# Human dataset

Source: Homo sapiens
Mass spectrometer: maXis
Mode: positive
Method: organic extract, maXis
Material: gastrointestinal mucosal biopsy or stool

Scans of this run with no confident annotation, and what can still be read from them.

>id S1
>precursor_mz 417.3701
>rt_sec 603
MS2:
123.0830; 8%
131.0851; 10% [C10H11+]
145.1029; 9%
147.0152; 7%
151.0742; 100% [C9H11O2+]
152.0786; 13%
154.0827; 7%
159.1113; 11%
311.2918; 11% [C20H39O2+ loss of C8H10]
312.2934; 7%
319.1955; 7%
346.3641; 7%
355.3408; 7%
365.3179; 13% [C27H41+ loss of CH8O2]
Result: Ion formula probably C28H49O2+. Confidence 0.66.
Structure candidates for C28H48O2 [M+H]+, most likely first: Beta-tocopherol, Cc1cc(O)c(C)c2c1OC(C)(CCCC(C)CCCC(C)CCCC(C)C)CC2: 0.12 | 2,3-dimethyl-6-phytylhydroquinone, CC(=CCc1cc(O)c(C)c(C)c1O)CCCC(C)CCCC(C)CCCC(C)C: 0.03 | not listed: 0.85

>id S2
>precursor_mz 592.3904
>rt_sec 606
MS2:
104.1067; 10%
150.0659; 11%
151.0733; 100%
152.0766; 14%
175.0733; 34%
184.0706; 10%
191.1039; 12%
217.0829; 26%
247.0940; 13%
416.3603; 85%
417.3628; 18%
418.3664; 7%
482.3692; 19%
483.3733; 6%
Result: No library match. No confident formula. Neutral losses: C6H8O6 to 416.3603. Small ions: 104.1067 C5H14NO+.

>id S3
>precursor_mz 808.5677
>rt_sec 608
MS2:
146.9785; 100%
184.0689; 85%
541.3755; 12% [C30H53O8+]
603.5219; 28%
604.5273; 10%
611.4518; 7% [C35H63O8+ loss of C7H20NO3P]
625.5048; 57%
626.5072; 26%
629.4607; 12%
665.3659; 13%
724.4366; 17%
749.4948; 57% [C39H74O11P+ loss of C3H9N]
750.4983; 27%
808.5690; 69% [C42H83NO11P+ precursor]
Result: Ion formula probably C42H83NO11P+. A better scan would help confirm this. Confidence 0.69.
Structure candidates for C42H82NO11P [M+H]+, most likely first: CCCCCCCCCCCCCCCC(=O)OCC(COP(=O)([O-])OCC[N+](C)(C)C)OC(=O)CCCCCCCC1OOC(CCCCCCCC)O1: 0.28 | not listed: 0.72

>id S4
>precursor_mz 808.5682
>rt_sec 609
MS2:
146.9786; 100%
184.0694; 62%
541.3754; 9% [C30H53O8+]
603.5221; 27%
604.5262; 9%
625.5051; 58%
626.5070; 21%
627.5111; 7%
665.3672; 10%
724.4388; 12%
749.4959; 44% [C39H74O11P+ loss of C3H9N]
750.4965; 21%
751.5005; 7%
808.5663; 69% [C42H83NO11P+ precursor]
Result: Ion formula probably C42H83NO11P+. A better scan would help confirm this. Confidence 0.70.
Structure candidates for C42H82NO11P [M+H]+, most likely first: CCCCCCCCCCCCCCCC(=O)OCC(COP(=O)([O-])OCC[N+](C)(C)C)OC(=O)CCCCCCCC1OOC(CCCCCCCC)O1: 0.28 | not listed: 0.72

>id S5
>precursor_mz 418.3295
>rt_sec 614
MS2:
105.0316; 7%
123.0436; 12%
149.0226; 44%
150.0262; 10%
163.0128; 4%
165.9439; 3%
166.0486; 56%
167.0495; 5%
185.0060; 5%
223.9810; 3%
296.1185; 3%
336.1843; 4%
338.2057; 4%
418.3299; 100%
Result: Ion formula probably C24H45NNaO3+. This ion alone may not settle the call.

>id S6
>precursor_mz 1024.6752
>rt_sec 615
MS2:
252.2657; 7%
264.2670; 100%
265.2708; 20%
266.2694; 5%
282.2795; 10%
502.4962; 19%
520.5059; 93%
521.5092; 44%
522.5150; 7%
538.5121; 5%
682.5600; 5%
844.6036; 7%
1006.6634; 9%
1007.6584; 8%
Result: [M+H]+ of C52H97NO18; a weak lead is iGb3Cer d18:1/16:0, CCCCCCCCCCCCCC=CC(O)C(COC1OC(CO)C(OC2OC(CO)C(O)C(OC3OC(CO)C(O)C(O)C3O)C2O)C(O)C1O)NC(=O)CCCCCCCCCCCCCCC or something close to it. Much of the strong signal is not assigned to this ion.

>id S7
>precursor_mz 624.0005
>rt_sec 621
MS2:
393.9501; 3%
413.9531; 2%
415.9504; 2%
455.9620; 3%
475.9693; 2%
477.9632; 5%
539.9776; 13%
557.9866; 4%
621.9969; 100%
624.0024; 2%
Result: Likely inorganic or metal-containing ion. Confidence 0.80.

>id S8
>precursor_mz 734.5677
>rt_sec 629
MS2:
184.0696; 11%
252.2639; 12%
264.2646; 26% [C18H34N+]
265.2517; 12% [C18H33O+]
272.2541; 13%
282.2751; 71% [C18H36NO+]
283.2780; 18%
300.2844; 36%
536.4968; 23% [C34H66NO3+ loss of C6H14O7]
554.5067; 100% [C34H68NO4+ loss of C6H12O6]
555.5094; 50%
556.5095; 10% [C37H66NO2+ loss of C3H14O8]
572.5162; 49% [C34H70NO5+ loss of C6H10O5]
573.5197; 17%
Result: C40H80NO10+; most likely C40H79NO10 as [M+H]+. No structure assigned. A better scan would help confirm this. Confidence 0.83.

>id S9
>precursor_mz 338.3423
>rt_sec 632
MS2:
95.0851; 42% [C7H11+]
97.1010; 38% [C7H13+]
100.0753; 33% [C5H10NO+]
107.0852; 47% [C8H11+]
109.1006; 39% [C8H13+]
111.0791; 37% [C7H11O+]
121.1004; 52% [C9H13+]
135.1161; 100% [C10H15+]
139.1117; 34% [C9H15O+ loss of C13H29N]
149.1311; 56% [C11H17+ loss of C11H27NO]
163.1459; 36% [C12H19+ loss of C10H25NO]
303.3032; 53% [C22H39+ loss of H2O + NH3]
321.3145; 43% [C22H41O+ loss of NH3]
338.3412; 67% [C22H44NO+ precursor]
Result: Ion formula probably C22H44NO+. Confidence 0.80.

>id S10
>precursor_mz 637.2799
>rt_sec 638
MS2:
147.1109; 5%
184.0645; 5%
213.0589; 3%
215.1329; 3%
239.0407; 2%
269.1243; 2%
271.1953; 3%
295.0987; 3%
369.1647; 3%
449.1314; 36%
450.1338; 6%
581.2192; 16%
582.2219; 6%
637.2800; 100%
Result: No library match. No confident formula. Neutral losses: C4H8 to 581.2192. Small ions: 147.1109 C6H15N2O2+.

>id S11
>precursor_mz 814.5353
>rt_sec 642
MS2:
184.0709; 100% [C5H15NO4P+]
185.0740; 6%
264.2635; 7%
272.2557; 4% [C16H34NO2+]
282.2764; 19% [C18H36NO+]
283.2779; 5%
300.2863; 12% [C18H38NO2+]
536.4952; 10%
537.4996; 4%
554.5078; 39%
555.5123; 13%
556.5150; 4%
572.5195; 24% [C34H70NO5+]
573.5213; 13% [C38H69O3+]
Result: Ion formula C40H81NO13P+; adduct and structure open. Likely class: Sphingolipids. Confidence 0.99.

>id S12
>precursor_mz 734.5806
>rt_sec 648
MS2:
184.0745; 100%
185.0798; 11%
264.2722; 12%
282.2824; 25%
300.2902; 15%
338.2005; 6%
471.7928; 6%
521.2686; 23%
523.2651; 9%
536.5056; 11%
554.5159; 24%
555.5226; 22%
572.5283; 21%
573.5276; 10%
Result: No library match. No confident formula. Neutral losses: C6H10O5 to 572.5283, C6H12O6 to 554.5159.

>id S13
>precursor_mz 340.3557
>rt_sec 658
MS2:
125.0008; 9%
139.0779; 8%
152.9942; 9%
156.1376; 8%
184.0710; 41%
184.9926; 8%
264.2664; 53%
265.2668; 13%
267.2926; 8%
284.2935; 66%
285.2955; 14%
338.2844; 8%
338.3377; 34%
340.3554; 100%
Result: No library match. No confident formula. Neutral losses: C4H8 to 284.2935.

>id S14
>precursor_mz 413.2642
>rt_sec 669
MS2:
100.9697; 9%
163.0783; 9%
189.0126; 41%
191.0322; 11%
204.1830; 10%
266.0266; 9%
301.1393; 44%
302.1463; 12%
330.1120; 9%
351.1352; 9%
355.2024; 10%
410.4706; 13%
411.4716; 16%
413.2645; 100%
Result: Ion formula probably C24H38NaO4+.

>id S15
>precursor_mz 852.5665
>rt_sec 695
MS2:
93.0698; 9% [C7H9+]
146.9837; 58% [C4H4O4P+]
184.0762; 100% [C12H10NO+]
283.0249; 13%
575.5155; 16%
576.5157; 15%
647.5161; 10%
648.5172; 12% [C39H70NO6+]
669.4963; 80%
670.5030; 32%
793.4938; 36% [C44H74O10P+ loss of C3H9N]
794.4960; 15%
850.6094; 9%
852.5649; 59% [C47H83NO10P+ precursor]
Result: A weak lead: PS 41:5, C47H82NO10P, [M+H]+. Confidence 0.56.

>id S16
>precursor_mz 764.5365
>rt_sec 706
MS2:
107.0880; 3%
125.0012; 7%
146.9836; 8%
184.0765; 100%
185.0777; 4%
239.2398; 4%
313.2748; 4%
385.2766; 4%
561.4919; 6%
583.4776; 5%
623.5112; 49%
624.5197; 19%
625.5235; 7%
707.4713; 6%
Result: Ion formula probably C40H79NO10P+. A better scan would help confirm this.

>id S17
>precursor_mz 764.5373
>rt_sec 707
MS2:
105.0730; 4%
109.1007; 3%
146.9833; 19% [C4H4O4P+]
184.0766; 100%
185.0788; 8%
239.2393; 7%
313.2796; 5%
561.4999; 7% [C33H70O4P+]
583.4827; 11% [C35H68O4P+ loss of C5H11NO6]
623.5155; 77%
624.5176; 39% [C37H70NO6+ loss of C3H9O4P]
625.5204; 13%
707.4755; 4% [C37H72O10P+ loss of C3H7N]
708.4805; 4%
Result: Ion formula probably C40H79NO10P+. A better scan would help confirm this. Confidence 0.70.

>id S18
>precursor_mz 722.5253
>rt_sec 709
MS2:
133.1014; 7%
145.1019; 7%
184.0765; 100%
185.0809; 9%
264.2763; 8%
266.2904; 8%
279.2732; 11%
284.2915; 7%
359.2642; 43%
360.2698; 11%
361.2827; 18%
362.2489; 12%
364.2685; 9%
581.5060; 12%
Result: Ion formula probably C38H77NO9P+.

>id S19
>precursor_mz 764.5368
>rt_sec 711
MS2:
109.1030; 4%
131.0874; 5%
145.1023; 4%
146.9830; 9% [C4H4O4P+]
184.0760; 58% [C12H10NO+]
239.2391; 7%
313.2790; 7%
354.2842; 6%
385.2795; 4%
583.4793; 6% [C35H68O4P+ loss of C5H11NO6]
623.5142; 100% [C38H72O4P+ loss of C2H7NO6]
624.5171; 50% [C37H70NO6+ loss of C3H9O4P]
625.5194; 9%
707.4745; 4% [C37H72O10P+ loss of C3H7N]
Result: Ion formula probably C40H79NO10P+. A better scan would help confirm this. Confidence 0.73.

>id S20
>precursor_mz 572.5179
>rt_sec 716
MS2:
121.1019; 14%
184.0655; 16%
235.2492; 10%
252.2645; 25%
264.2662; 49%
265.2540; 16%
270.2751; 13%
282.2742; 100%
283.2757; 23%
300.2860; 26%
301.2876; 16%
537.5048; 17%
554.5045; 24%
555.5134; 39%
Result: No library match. No confident formula. Neutral losses: H2O to 554.5045. Small ions: 121.1019 C9H13+.

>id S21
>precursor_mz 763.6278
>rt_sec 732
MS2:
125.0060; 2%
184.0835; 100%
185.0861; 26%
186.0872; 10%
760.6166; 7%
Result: A weak lead: PC O-34:1, C42H84NO7P, [M+NH4]+. Confidence 0.63.

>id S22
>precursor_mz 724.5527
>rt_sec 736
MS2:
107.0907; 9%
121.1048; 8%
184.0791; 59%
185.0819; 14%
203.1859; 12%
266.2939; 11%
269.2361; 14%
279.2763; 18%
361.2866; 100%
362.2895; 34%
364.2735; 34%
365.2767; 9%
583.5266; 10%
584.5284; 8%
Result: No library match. No confident formula.

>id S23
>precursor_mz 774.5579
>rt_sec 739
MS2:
119.0889; 8%
184.0769; 67%
185.0801; 7%
292.3053; 10%
305.2885; 10%
337.2788; 16%
338.2817; 7%
339.2969; 19%
385.2815; 100% [C22H42O3P+]
386.2838; 38%
390.2855; 20% [C20H40NO6+]
391.2862; 11%
633.5354; 8%
634.5398; 9% [C39H72NO5+ loss of C3H9O4P]
Result: Ion formula probably C42H81NO9P+. A better scan would help confirm this. Confidence 0.73.

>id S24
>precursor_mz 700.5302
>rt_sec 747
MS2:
97.0632; 8% [C6H9O+]
127.0730; 7% [C7H11O2+]
161.1340; 7%
175.1477; 7% [C13H19+]
184.0727; 14% [C5H15NO4P+]
279.2655; 17% [C19H35O+]
311.2524; 9%
313.2747; 7%
337.2754; 100%
338.2754; 24%
364.2613; 17%
365.2619; 6%
559.5117; 10%
561.5322; 12%
Result: Ion formula probably C39H75NO7P+. Likely class: Glycerophospholipids. Confidence 0.80.

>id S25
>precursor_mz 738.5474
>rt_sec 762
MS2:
119.0862; 8% [C9H11+]
121.1013; 11% [C9H13+]
133.0995; 8% [C10H13+]
147.1192; 9%
184.0739; 100%
203.1810; 9%
269.2278; 11%
280.3024; 11%
293.2821; 8% [C20H37O+]
361.2750; 76%
362.2783; 31%
378.2771; 21%
379.2807; 10%
452.3285; 8% [C26H47NO3P+]
Result: Ion formula probably C42H77NO7P+. A better scan would help confirm this. Confidence 0.69.

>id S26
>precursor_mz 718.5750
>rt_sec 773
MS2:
97.1043; 9%
109.1072; 6%
121.1069; 6%
135.1244; 6%
151.1571; 6%
184.0822; 15%
239.2468; 13%
265.2658; 10%
308.3123; 6%
313.2902; 10% [C23H37+]
339.3082; 6%
577.5471; 100%
578.5504; 41%
579.5510; 12%
Result: C40H81NO7P+; most likely C40H80NO7P as [M+H]+. No structure assigned. Likely class: Glycerophospholipids. A better scan would help confirm this. Confidence 0.72.

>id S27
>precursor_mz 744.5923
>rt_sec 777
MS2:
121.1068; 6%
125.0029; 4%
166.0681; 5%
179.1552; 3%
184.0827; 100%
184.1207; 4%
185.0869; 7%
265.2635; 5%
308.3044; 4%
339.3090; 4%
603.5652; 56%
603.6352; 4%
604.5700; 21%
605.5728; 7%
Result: Ion formula probably C42H83NO7P+. A better scan would help confirm this.

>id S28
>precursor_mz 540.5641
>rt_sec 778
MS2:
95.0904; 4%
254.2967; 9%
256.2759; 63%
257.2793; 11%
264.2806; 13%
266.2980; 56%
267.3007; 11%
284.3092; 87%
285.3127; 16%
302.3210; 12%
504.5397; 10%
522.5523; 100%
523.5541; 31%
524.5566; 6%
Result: Ion formula probably C35H74NO2+.

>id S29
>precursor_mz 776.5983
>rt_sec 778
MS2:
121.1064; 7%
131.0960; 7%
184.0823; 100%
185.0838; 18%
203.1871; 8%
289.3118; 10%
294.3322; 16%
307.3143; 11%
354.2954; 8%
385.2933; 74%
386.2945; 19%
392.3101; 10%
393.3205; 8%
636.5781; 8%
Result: A weak lead: PC 34:2, C42H80NO8P, [M+NH4]+. The selected precursor is its M+1 isotope peak. Confidence 0.50.
